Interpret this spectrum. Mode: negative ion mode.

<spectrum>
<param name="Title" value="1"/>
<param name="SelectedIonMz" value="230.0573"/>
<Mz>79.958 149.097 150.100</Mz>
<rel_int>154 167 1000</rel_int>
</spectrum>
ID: The ion is C10H13O4S-. The selected precursor is its M+1 isotope peak.
